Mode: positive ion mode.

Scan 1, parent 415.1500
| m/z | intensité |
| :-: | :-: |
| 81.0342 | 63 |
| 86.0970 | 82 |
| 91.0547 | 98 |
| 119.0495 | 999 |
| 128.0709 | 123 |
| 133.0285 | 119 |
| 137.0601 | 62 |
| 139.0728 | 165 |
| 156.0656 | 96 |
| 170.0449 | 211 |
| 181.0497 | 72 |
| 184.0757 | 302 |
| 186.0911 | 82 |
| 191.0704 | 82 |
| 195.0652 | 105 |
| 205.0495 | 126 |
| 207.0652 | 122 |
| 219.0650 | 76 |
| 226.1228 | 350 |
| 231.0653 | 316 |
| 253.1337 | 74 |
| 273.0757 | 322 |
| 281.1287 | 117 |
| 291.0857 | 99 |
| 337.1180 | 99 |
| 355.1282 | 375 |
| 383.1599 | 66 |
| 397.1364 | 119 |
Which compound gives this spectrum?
Low-mass fragments fit 156.0656 C7H10NO3+, 137.0601 C8H9O2+, 128.0709 C6H10NO2+, 91.0547 C7H7+, 86.0970 C5H12N+, 81.0342 C5H5O+. No formula scored well. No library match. Retention time: 576 s.

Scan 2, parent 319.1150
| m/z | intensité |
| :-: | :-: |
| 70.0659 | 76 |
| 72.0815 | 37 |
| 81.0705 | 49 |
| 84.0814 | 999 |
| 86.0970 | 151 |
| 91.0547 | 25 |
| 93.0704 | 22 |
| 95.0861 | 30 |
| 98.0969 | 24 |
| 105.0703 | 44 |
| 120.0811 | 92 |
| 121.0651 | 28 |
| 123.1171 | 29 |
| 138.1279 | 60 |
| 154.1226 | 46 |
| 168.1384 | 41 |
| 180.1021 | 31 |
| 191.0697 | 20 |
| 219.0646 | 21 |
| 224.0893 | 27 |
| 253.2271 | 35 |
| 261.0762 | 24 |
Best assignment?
Low-mass fragments fit 138.1279 C9H16N+, 120.0811 C8H10N+, 86.0970 C5H12N+, 84.0814 C5H10N+. Possible markers: 86.0970 (leucine or isoleucine immonium), 84.0814 (lysine or pipecolate immonium). Candidate ion formulas, none certain: C13H23N2O3S2+ (score 0.09, explains 80%). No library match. Retention time: 574 s.

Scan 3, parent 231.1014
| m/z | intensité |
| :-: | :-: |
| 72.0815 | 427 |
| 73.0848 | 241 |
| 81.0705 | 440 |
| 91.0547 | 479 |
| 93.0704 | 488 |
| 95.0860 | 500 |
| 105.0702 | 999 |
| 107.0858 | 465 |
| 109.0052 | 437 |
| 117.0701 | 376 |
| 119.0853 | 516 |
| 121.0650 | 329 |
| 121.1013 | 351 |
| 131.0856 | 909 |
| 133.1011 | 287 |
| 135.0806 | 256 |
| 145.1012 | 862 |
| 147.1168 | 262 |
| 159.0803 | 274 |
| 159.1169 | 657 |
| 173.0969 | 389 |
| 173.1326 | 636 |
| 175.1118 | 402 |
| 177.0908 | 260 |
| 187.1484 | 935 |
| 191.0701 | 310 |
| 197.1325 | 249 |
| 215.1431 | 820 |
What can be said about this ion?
Losses from the precursor: C3H2O3 to 145.1012. Low-mass fragments fit 159.1169 C12H15+, 145.1012 C11H13+, 135.0806 C9H11O+, 133.1011 C10H13+, 131.0856 C10H11+, 121.1013 C9H13+, 121.0650 C8H9O+, 117.0701 C9H9+, 107.0858 C8H11+, 105.0702 C8H9+, 95.0860 C7H11+, 93.0704 C7H9+, 91.0547 C7H7+, 81.0705 C6H9+. Possible markers: 91.0547 (benzyl or tropylium). No formula scored well. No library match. Retention time: 572 s.

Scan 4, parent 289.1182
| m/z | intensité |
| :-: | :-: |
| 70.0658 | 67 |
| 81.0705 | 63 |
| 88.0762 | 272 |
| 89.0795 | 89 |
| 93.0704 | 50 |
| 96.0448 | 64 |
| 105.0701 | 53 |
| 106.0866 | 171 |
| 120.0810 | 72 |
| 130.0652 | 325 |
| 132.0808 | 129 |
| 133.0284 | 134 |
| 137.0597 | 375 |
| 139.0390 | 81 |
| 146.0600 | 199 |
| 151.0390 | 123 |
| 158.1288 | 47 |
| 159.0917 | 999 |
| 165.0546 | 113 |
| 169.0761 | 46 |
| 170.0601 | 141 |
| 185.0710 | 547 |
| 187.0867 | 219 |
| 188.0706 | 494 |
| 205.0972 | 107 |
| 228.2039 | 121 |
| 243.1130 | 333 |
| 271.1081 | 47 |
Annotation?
Likely 3-(1H-indol-3-yl)-2-(3-oxobutanoylamino)propanoic acid, CC(=O)CC(=O)NC(Cc1c[nH]c2ccccc12)C(=O)O (C15H16N2O4, [M+H]+). Class: Carboxylic acids and derivatives. Estimated probability 0.70. Retention time: 572 s.
Peak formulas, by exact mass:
  70.0658 C4H8N+
  81.0705 C6H9+
  88.0762 C4H10NO+
  93.0704 C7H9+ (C8H8N2O4 lost)
  96.0448 C5H6NO+ (C10H11NO3 lost)
  105.0701 C8H9+ (C7H8N2O4 lost)
  120.0810 C8H10N+ (C7H7NO4 lost)
  130.0652 C9H8N+ indolylmethyl (quinolinium)
  132.0808 C9H10N+ from *Cc1c[nH]c2ccccc12
  133.0284 C8H5O2+ (C7H12N2O2 lost)
  137.0597 C8H9O2+ (C7H8N2O2 lost)
  139.0390 C7H7O3+ (C8H10N2O lost)
  146.0600 C9H8NO+ (C6H9NO3 lost)
  151.0390 C8H7O3+ (C7H10N2O lost)
  159.0917 C10H11N2+ tryptophan immonium
  165.0546 C9H9O3+ (C6H8N2O lost)
  169.0761 C11H9N2+ (C4H8O4 lost)
  170.0601 C11H8NO+ (C4H9NO3 lost)
  185.0710 C11H9N2O+ (C4H8O3 lost)
  187.0867 C11H11N2O+ (C4H6O3 lost)
  188.0706 C11H10NO2+ from *C(Cc1c[nH]c2ccccc12)C(=O)O
  205.0972 C11H13N2O2+ from *NC(Cc1c[nH]c2ccccc12)C(=O)O
  243.1130 C14H15N2O2+ (CH2O2 lost)
  271.1081 C15H15N2O3+ (H2O lost)
Structure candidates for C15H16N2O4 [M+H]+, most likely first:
  3-(1H-indol-3-yl)-2-(3-oxobutanoylamino)propanoic acid, CC(=O)CC(=O)NC(Cc1c[nH]c2ccccc12)C(=O)O, p=0.70
  none of these, p=0.30

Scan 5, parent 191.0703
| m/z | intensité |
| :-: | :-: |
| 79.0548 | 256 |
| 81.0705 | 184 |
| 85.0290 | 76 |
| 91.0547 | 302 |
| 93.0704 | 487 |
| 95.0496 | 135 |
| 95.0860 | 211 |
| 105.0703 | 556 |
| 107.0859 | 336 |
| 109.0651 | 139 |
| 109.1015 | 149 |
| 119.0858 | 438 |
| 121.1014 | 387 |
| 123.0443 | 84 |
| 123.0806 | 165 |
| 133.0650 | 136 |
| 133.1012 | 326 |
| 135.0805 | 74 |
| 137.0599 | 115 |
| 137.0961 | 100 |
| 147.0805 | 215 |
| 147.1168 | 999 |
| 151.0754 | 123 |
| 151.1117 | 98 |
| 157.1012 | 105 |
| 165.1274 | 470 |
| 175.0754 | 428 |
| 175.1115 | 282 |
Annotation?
Ion formula C11H11O3+; adduct and structure open. Retention time: 571 s.

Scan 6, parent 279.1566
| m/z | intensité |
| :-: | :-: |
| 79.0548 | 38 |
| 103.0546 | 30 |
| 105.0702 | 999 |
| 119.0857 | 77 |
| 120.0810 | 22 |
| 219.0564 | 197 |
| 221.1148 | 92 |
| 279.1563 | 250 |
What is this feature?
Likely formula C14H24O4 ([M+Na]+, ion C14H24NaO4+). This scan alone may not settle the call. Estimated probability 0.75. Retention time: 573 s.
Peak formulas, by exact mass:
  105.0702 C8H9+ (C6H15NaO4 lost)
  119.0857 C9H11+ (C5H13NaO4 lost)
  221.1148 C11H18NaO3+ (C3H6O lost)
  279.1563 C14H24NaO4+ precursor

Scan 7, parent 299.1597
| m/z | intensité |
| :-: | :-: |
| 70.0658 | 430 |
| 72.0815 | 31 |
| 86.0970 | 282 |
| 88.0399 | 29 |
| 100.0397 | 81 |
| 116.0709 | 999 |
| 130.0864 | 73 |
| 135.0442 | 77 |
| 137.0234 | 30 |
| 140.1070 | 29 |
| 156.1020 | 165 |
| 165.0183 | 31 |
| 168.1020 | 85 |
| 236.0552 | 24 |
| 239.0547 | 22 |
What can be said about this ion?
[M+H]+ of C14H22N2O5; a weak lead is CCC(C)C(NC(=O)C1CO1)C(=O)N1CCCC1C(=O)O or something close to it. Class: Carboxylic acids and derivatives. Estimated probability 0.51. Retention time: 568 s.
Peak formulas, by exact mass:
  70.0658 C4H8N+
  86.0970 C5H12N+
  100.0397 C4H6NO2+ (C10H17NO3 lost)
  116.0709 C5H10NO2+ (C9H13NO3 lost)
  130.0864 C6H12NO2+ (C8H11NO3 lost)
  135.0442 C8H7O2+ (C6H16N2O3 lost)
  156.1020 C8H14NO2+ (C6H9NO3 lost)
  168.1020 C9H14NO2+ (C5H9NO3 lost)
Structure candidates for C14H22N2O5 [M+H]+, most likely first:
  CCC(C)C(NC(=O)C1CO1)C(=O)N1CCCC1C(=O)O, p=0.16
  CCC(C)C(NC(=O)C(C)=O)C(=O)N1CCCC1C(=O)O (in silico), p=0.03
  none of these, p=0.81

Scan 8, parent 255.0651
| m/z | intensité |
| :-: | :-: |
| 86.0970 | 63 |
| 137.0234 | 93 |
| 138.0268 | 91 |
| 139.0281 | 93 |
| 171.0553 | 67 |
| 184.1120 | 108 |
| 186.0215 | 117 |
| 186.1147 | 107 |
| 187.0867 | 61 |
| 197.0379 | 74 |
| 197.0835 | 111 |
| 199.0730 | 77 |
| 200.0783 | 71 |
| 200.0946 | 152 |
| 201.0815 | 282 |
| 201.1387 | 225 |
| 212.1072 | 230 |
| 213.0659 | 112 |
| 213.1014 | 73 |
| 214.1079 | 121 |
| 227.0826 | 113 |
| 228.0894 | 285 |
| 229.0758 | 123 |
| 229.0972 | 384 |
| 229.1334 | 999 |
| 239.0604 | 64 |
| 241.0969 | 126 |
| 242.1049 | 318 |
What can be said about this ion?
Best ion formula, uncertain: C15H11O4+. Much of the strong signal is not assigned to this ion. Retention time: 569 s.

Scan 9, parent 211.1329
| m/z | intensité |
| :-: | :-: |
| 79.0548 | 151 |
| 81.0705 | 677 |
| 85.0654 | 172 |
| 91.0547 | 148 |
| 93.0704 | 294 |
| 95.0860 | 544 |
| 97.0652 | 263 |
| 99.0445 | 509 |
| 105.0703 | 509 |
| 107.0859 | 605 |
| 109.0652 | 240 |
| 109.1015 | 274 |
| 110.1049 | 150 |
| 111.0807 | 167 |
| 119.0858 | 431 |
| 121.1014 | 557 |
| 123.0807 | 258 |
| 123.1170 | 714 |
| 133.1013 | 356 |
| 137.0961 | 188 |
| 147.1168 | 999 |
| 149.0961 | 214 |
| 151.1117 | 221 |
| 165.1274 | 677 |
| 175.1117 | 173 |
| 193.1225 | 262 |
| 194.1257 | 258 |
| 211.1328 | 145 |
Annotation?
Ion formula C12H19O3+; adduct and structure open. Estimated probability 1.00. Retention time: 568 s.
Peak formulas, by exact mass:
  79.0548 C6H7+ (C6H12O3 lost)
  81.0705 C6H9+ (C6H10O3 lost)
  85.0654 C5H9O+ (C7H10O2 lost)
  91.0547 C7H7+ (C5H12O3 lost)
  93.0704 C7H9+ (C5H10O3 lost)
  95.0860 C7H11+ (C5H8O3 lost)
  97.0652 C6H9O+ (C6H10O2 lost)
  99.0445 C5H7O2+ (C7H12O lost)
  105.0703 C8H9+ (C4H10O3 lost)
  107.0859 C8H11+ (C4H8O3 lost)
  109.0652 C7H9O+ (C5H10O2 lost)
  109.1015 C8H13+ (C4H6O3 lost)
  111.0807 C7H11O+ (C5H8O2 lost)
  119.0858 C9H11+ (C3H8O3 lost)
  121.1014 C9H13+ (C3H6O3 lost)
  123.0807 C8H11O+ (C4H8O2 lost)
  123.1170 C9H15+ (C3H4O3 lost)
  133.1013 C10H13+ (C2H6O3 lost)
  137.0961 C9H13O+ (C3H6O2 lost)
  147.1168 C11H15+ (CH2O2 + H2O lost)
  149.0961 C10H13O+ (C2H6O2 lost)
  151.1117 C10H15O+ (C2H4O2 lost)
  165.1274 C11H17O+ (CH2O2 lost)
  175.1117 C12H15O+ (2 H2O lost)
  193.1225 C12H17O2+ (H2O lost)
  211.1328 C12H19O3+ precursor

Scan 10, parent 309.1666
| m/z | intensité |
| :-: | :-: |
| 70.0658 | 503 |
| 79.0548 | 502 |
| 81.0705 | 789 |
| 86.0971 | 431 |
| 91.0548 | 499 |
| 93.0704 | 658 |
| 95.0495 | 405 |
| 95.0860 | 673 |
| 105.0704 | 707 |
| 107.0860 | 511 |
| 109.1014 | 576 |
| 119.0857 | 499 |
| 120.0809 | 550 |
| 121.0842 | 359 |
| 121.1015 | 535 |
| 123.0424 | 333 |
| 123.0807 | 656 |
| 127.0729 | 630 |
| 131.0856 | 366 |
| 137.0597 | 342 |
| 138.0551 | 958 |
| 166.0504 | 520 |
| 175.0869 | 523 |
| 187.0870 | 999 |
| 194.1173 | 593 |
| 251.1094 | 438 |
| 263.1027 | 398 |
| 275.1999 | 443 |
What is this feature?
Low-mass fragments fit 131.0856 C10H11+, 123.0807 C8H11O+, 121.1015 C9H13+, 119.0857 C9H11+, 109.1014 C8H13+, 107.0860 C8H11+, 105.0704 C8H9+, 95.0860 C7H11+, 95.0495 C6H7O+, 93.0704 C7H9+, 91.0548 C7H7+, 86.0971 C5H12N+, 81.0705 C6H9+, 79.0548 C6H7+. Possible markers: 91.0548 (benzyl or tropylium), 86.0971 (leucine or isoleucine immonium). No formula scored well. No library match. Retention time: 577 s.

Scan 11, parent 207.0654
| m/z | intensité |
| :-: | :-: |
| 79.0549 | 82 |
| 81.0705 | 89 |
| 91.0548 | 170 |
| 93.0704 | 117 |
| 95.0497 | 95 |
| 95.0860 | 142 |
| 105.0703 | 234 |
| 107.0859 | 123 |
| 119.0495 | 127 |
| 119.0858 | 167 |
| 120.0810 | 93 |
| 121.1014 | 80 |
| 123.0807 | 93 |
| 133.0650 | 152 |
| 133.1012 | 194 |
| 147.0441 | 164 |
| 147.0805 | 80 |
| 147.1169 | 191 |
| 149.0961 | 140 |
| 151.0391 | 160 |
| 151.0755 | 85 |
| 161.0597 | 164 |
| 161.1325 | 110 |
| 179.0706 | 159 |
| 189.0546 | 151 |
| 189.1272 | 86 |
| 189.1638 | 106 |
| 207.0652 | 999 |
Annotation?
Losses from the precursor: CO to 179.0706, CH2O2 to 161.0597, C2H4O2 to 147.0441, C2H2O3 to 133.0650. Low-mass fragments fit 151.0391 C8H7O3+, 147.0805 C10H11O+, 119.0858 C9H11+, 105.0703 C8H9+, 95.0497 C6H7O+, 93.0704 C7H9+, 91.0548 C7H7+, 81.0705 C6H9+, 79.0549 C6H7+. Possible markers: 91.0548 (benzyl or tropylium). No formula scored well. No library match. Retention time: 566 s.

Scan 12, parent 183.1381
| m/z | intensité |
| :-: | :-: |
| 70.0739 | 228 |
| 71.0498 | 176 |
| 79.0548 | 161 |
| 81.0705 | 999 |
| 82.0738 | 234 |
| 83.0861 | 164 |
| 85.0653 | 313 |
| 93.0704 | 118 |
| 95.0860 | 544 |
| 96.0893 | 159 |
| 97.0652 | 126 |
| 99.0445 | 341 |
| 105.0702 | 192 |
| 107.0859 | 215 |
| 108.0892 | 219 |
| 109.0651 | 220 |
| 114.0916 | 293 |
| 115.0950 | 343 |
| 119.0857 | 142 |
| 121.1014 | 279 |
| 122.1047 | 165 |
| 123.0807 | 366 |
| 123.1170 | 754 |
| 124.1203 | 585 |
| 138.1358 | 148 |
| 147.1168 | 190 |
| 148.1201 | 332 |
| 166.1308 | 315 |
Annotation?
Likely formula C11H18O2 ([M+H]+, ion C11H19O2+). Estimated probability 0.77. Retention time: 569 s.
Peak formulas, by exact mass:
  71.0498 C4H7O+ (C7H12O lost)
  79.0548 C6H7+ (C5H12O2 lost)
  81.0705 C6H9+ (C5H10O2 lost)
  83.0861 C6H11+ (C5H8O2 lost)
  85.0653 C5H9O+ (C6H10O lost)
  93.0704 C7H9+ (C4H10O2 lost)
  95.0860 C7H11+ (C4H8O2 lost)
  97.0652 C6H9O+ (C5H10O lost)
  99.0445 C5H7O2+ (C6H12 lost)
  105.0702 C8H9+ (C3H10O2 lost)
  107.0859 C8H11+ (C3H8O2 lost)
  109.0651 C7H9O+ (C4H10O lost)
  119.0857 C9H11+ (C2H8O2 lost)
  121.1014 C9H13+ (C2H6O2 lost)
  123.0807 C8H11O+ (C3H8O lost)
  123.1170 C9H15+ (C2H4O2 lost)
  147.1168 C11H15+ (2 H2O lost)

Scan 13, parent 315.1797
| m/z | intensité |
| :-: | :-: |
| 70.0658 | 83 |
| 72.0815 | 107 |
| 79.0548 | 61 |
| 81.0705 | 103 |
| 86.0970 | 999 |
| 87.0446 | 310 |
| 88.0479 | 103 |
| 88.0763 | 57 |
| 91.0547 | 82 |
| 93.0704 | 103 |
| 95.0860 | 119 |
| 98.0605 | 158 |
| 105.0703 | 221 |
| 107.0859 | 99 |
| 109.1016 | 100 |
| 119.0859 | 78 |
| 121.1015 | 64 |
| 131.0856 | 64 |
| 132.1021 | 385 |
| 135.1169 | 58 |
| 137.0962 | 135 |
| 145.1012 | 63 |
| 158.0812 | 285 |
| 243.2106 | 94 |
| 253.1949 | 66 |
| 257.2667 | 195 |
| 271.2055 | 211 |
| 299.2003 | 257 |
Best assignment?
Low-mass fragments fit 145.1012 C11H13+, 137.0962 C9H13O+, 135.1169 C10H15+, 132.1021 C6H14NO2+, 131.0856 C10H11+, 121.1015 C9H13+, 119.0859 C9H11+, 109.1016 C8H13+, 107.0859 C8H11+, 105.0703 C8H9+, 98.0605 C5H8NO+, 95.0860 C7H11+, 93.0704 C7H9+, 91.0547 C7H7+, 88.0763 C4H10NO+, 87.0446 C4H7O2+, 86.0970 C5H12N+, 81.0705 C6H9+, 79.0548 C6H7+, 72.0815 C4H10N+. Possible markers: 86.0970 (leucine or isoleucine immonium). No formula scored well. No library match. Retention time: 573 s.

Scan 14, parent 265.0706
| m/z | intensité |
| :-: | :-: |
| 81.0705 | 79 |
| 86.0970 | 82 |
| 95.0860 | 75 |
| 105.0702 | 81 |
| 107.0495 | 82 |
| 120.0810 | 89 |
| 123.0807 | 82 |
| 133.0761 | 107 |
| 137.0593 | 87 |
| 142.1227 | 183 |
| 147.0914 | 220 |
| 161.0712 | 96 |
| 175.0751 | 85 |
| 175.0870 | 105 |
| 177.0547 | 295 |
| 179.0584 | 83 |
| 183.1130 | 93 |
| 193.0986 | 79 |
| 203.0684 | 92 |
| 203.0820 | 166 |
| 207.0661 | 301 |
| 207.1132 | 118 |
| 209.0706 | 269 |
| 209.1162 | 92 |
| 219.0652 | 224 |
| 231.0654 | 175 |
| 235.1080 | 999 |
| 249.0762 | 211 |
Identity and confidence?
Ion formula C13H13O6+; adduct and structure open. Much of the strong signal is not assigned to this ion. Retention time: 574 s.

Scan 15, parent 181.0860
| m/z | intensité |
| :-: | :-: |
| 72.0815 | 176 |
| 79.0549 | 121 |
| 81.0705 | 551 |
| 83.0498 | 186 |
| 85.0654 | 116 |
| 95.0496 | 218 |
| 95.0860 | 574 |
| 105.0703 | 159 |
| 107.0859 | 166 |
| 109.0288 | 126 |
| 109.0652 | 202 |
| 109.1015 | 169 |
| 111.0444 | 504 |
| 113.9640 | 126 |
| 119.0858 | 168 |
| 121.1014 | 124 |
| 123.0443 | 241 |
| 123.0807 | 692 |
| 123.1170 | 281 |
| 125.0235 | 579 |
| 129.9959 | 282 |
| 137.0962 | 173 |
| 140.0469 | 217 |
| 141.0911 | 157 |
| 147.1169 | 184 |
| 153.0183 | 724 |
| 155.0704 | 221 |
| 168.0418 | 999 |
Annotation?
Likely formula C10H12O3 ([M+H]+, ion C10H13O3+). Estimated probability 0.82. Retention time: 575 s.
Peak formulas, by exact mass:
  79.0549 C6H7+ (C4H6O3 lost)
  81.0705 C6H9+ (C4H4O3 lost)
  83.0498 C5H7O+ (C5H6O2 lost)
  85.0654 C5H9O+ (C5H4O2 lost)
  95.0496 C6H7O+ (C4H6O2 lost)
  95.0860 C7H11+ (C3H2O3 lost)
  105.0703 C8H9+ (C2H4O3 lost)
  107.0859 C8H11+ (C2H2O3 lost)
  109.0288 C6H5O2+ (C4H8O lost)
  109.0652 C7H9O+ (C3H4O2 lost)
  109.1015 C8H13+ (C2O3 lost)
  111.0444 C6H7O2+ (C4H6O lost)
  119.0858 C9H11+ (CH2O3 lost)
  123.0443 C7H7O2+ (C3H6O lost)
  123.0807 C8H11O+ (C2H2O2 lost)
  125.0235 C6H5O3+ (C4H8 lost)
  137.0962 C9H13O+ (CO2 lost)
  140.0469 C7H8O3+•
  155.0704 C8H11O3+ (C2H2 lost)

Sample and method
Study organism: Streptomyces
MS platform: Q Exactive
Extract: methanol
Dataset: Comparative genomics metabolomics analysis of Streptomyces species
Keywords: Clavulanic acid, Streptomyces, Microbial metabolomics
